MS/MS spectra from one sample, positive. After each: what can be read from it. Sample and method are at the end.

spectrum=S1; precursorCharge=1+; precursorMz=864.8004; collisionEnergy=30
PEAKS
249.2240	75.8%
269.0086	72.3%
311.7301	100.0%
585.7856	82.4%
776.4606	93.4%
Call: Tentative composition C54H106NO6+. Much of the strong signal is not assigned to this ion. It comes off at 1908 s.

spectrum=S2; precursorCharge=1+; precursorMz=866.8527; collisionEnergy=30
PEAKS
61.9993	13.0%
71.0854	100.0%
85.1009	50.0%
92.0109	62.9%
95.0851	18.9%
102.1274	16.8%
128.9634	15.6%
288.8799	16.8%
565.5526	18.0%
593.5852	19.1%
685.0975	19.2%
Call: Tentative composition C55H112NO5+. A better scan would help confirm this. It comes off at 1760 s.
Fragment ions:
  m/z 71.0854 C5H11+
  m/z 85.1009 C6H13+
  m/z 95.0851 C7H11+
  m/z 565.5526 C37H73O3+
  m/z 593.5852 C39H77O3+

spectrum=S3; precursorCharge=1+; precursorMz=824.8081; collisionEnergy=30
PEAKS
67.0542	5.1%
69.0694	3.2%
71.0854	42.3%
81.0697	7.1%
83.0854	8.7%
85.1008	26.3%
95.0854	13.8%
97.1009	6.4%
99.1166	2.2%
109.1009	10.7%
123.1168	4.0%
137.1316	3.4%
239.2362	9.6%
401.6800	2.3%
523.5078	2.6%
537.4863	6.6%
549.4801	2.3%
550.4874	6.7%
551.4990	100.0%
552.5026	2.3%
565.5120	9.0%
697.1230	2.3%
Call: Tentative composition C52H106NO5+. Much of the strong signal is not assigned to this ion. It comes off at 1687 s.

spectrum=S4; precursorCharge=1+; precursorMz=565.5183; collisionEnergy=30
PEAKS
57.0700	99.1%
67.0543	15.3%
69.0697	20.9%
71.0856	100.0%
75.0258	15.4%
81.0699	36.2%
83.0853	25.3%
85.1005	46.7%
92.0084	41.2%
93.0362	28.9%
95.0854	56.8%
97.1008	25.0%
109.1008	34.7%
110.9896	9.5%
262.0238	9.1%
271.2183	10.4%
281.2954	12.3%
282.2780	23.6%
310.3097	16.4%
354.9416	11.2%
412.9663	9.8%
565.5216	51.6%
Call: Formula candidates: C36H69O4+ 0.77. Top candidate: [M+H]+ of C36H68O4. Under C36H69O4+: peaks explained: 109.1008 C8H13+, 97.1008 C7H13+, 95.0854 C7H11+, 85.1005 C6H13+, 83.0853 C6H11+, 81.0699 C6H9+, 71.0856 C5H11+, 69.0697 C5H9+, 67.0543 C5H7+, 57.0700 C4H9+. It comes off at 1669 s.

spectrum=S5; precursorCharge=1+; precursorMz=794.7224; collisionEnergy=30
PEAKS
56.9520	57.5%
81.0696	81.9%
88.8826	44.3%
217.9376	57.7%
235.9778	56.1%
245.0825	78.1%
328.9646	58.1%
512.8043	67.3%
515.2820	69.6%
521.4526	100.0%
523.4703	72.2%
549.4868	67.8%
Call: The ion is C49H96NO6+. Much of the strong signal is not assigned to this ion. It comes off at 1721 s.

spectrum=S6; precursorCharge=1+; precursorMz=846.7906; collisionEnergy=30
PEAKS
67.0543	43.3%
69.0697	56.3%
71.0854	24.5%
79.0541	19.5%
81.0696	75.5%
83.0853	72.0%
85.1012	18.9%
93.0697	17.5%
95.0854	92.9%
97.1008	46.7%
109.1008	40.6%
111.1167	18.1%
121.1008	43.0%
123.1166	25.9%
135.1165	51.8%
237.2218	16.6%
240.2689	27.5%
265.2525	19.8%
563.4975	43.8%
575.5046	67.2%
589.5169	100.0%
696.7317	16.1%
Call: Tentative composition C54H104NO5+. Another ion of the same compound would help confirm this. It comes off at 1601 s.
Fragment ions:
  m/z 67.0543 C5H7+
  m/z 69.0697 C5H9+
  m/z 71.0854 C5H11+
  m/z 79.0541 C6H7+
  m/z 81.0696 C6H9+
  m/z 83.0853 C6H11+
  m/z 85.1012 C6H13+
  m/z 93.0697 C7H9+
  m/z 95.0854 C7H11+
  m/z 97.1008 C7H13+
  m/z 109.1008 C8H13+
  m/z 111.1167 C8H15+
  m/z 121.1008 C9H13+
  m/z 123.1166 C9H15+
  m/z 135.1165 C10H15+
  m/z 240.2689 C16H34N+
  m/z 265.2525 C18H33O+
  m/z 589.5169 C38H69O4+

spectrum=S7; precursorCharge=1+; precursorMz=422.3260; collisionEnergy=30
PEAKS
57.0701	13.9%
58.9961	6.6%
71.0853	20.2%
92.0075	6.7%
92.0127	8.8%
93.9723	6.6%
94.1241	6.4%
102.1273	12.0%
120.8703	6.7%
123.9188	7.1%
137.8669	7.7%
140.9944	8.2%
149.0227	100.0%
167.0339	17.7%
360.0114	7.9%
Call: Ion C25H44NO4+, likely [M+NH4]+ of C25H40O4; structure open. Class: Benzene and substituted derivatives. It comes off at 1907 s.
Fragment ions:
  m/z 57.0701 C4H9+
  m/z 71.0853 C5H11+
  m/z 149.0227 C8H5O3+
  m/z 167.0339 C8H7O4+

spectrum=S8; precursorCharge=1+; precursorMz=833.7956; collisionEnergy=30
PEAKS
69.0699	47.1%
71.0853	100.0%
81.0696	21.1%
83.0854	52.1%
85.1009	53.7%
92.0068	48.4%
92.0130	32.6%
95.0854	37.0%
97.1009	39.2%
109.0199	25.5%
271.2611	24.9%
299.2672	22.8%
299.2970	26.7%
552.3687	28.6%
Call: Small ions: 97.1009 C7H13+, 95.0854 C7H11+, 85.1009 C6H13+, 83.0854 C6H11+, 81.0696 C6H9+, 71.0853 C5H11+, 69.0699 C5H9+. It comes off at 1662 s.

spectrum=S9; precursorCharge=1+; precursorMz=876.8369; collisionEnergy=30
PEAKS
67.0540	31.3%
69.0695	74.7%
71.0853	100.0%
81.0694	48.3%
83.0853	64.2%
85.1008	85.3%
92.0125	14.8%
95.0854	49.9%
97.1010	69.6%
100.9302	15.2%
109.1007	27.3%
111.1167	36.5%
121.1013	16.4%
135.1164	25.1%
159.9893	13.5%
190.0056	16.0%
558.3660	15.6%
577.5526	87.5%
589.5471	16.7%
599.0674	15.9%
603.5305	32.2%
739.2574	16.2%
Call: Tentative composition C56H110NO5+. It comes off at 1657 s.
Fragment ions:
  m/z 67.0540 C5H7+
  m/z 69.0695 C5H9+
  m/z 71.0853 C5H11+
  m/z 81.0694 C6H9+
  m/z 83.0853 C6H11+
  m/z 85.1008 C6H13+
  m/z 95.0854 C7H11+
  m/z 97.1010 C7H13+
  m/z 109.1007 C8H13+
  m/z 111.1167 C8H15+
  m/z 121.1013 C9H13+
  m/z 135.1164 C10H15+
  m/z 577.5526 C38H73O3+

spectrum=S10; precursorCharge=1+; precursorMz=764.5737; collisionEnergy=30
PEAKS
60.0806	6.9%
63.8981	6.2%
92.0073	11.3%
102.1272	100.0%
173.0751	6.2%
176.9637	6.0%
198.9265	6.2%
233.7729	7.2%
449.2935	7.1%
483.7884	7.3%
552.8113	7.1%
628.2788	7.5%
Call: Small ions: 102.1272 C6H16N+, 60.0806 C3H10N+. It comes off at 1851 s.

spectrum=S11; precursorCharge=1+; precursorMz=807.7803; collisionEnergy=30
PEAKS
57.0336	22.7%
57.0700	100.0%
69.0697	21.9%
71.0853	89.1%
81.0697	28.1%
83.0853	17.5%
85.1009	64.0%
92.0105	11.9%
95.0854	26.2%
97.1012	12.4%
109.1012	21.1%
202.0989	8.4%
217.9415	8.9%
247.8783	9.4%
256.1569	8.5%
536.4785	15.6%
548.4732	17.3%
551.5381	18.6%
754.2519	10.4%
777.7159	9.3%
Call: Tentative composition C52H103O5+. It comes off at 1669 s.
Fragment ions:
  m/z 57.0336 C3H5O+
  m/z 57.0700 C4H9+
  m/z 69.0697 C5H9+
  m/z 71.0853 C5H11+
  m/z 81.0697 C6H9+
  m/z 83.0853 C6H11+
  m/z 85.1009 C6H13+
  m/z 95.0854 C7H11+
  m/z 97.1012 C7H13+
  m/z 109.1012 C8H13+
  m/z 551.5381 C36H71O3+

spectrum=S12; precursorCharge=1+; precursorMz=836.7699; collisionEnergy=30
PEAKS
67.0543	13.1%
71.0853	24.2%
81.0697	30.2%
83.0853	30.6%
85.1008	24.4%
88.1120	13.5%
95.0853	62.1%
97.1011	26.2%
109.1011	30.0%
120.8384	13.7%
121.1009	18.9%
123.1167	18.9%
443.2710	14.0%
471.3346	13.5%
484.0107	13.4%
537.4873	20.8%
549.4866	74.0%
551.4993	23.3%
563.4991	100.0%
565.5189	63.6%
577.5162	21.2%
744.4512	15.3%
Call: The ion is C52H102NO6+. It comes off at 1766 s.
Fragment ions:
  m/z 67.0543 C5H7+
  m/z 71.0853 C5H11+
  m/z 81.0697 C6H9+
  m/z 83.0853 C6H11+
  m/z 85.1008 C6H13+
  m/z 95.0853 C7H11+
  m/z 97.1011 C7H13+
  m/z 109.1011 C8H13+
  m/z 121.1009 C9H13+
  m/z 123.1167 C9H15+
  m/z 537.4873 C34H65O4+
  m/z 549.4866 C35H65O4+
  m/z 565.5189 C36H69O4+
  m/z 577.5162 C37H69O4+

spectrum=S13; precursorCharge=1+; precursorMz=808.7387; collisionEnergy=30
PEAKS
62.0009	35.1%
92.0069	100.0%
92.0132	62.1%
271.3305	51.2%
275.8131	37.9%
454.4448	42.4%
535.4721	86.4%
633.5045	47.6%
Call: Tentative composition C50H98NO6+. Much of the strong signal is not assigned to this ion. It comes off at 1912 s.

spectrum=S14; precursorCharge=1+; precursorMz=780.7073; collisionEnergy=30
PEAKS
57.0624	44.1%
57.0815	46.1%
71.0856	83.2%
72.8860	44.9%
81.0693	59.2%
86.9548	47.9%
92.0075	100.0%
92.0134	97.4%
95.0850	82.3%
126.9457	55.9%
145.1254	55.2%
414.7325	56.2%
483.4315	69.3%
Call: Tentative composition C48H94NO6+. A better scan would help confirm this. Much of the strong signal is not assigned to this ion. It comes off at 1650 s.

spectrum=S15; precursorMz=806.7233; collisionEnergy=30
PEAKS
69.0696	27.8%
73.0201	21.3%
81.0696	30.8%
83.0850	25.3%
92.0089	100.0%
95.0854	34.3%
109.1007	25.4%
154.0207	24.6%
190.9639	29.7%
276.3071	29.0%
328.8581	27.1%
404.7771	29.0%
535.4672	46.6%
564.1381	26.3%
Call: Tentative composition C50H96NO6+. Much of the strong signal is not assigned to this ion. It comes off at 1710 s.

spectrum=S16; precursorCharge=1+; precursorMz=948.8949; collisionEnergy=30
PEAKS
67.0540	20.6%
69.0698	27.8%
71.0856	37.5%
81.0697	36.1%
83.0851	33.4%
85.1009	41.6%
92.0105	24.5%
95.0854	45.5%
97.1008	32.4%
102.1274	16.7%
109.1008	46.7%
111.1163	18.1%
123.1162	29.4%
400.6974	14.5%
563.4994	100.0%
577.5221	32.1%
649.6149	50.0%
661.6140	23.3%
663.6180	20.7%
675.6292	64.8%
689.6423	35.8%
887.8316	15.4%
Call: The ion is C60H118NO6+. It comes off at 1748 s.
Fragment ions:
  m/z 67.0540 C5H7+
  m/z 69.0698 C5H9+
  m/z 71.0856 C5H11+
  m/z 81.0697 C6H9+
  m/z 83.0851 C6H11+
  m/z 85.1009 C6H13+
  m/z 95.0854 C7H11+
  m/z 97.1008 C7H13+
  m/z 109.1008 C8H13+
  m/z 111.1163 C8H15+
  m/z 123.1162 C9H15+
  m/z 675.6292 C44H83O4+
  m/z 689.6423 C45H85O4+

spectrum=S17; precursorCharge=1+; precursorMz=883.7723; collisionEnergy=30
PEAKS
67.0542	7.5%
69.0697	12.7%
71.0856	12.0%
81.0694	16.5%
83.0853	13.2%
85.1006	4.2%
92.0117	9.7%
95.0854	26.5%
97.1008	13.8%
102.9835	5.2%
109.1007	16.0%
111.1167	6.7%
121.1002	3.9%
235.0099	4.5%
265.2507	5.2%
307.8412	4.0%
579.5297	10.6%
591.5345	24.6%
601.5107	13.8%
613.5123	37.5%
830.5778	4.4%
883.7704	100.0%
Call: The ion is C55H104NaO6+. It comes off at 1598 s.
Fragment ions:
  m/z 67.0542 C5H7+
  m/z 69.0697 C5H9+
  m/z 71.0856 C5H11+
  m/z 81.0694 C6H9+
  m/z 83.0853 C6H11+
  m/z 85.1006 C6H13+
  m/z 95.0854 C7H11+
  m/z 97.1008 C7H13+
  m/z 109.1007 C8H13+
  m/z 111.1167 C8H15+
  m/z 121.1002 C9H13+
  m/z 579.5297 C35H72NaO4+
  m/z 591.5345 C38H71O4+
  m/z 883.7704 precursor

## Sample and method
Source: Mus musculus
Mass spectrometer: Thermo Q Exactive Orbitrap
Sample metadata: material: differentiated adipocytes (cultured cells); dose: 100 uM; strain: 3T3-L1; genotype: wild type; treatment: branched-chain fatty acid mix (iso-FA 16:0, iso-FA 17:0, anteiso-FA 17:0); time: 96 h
Dataset: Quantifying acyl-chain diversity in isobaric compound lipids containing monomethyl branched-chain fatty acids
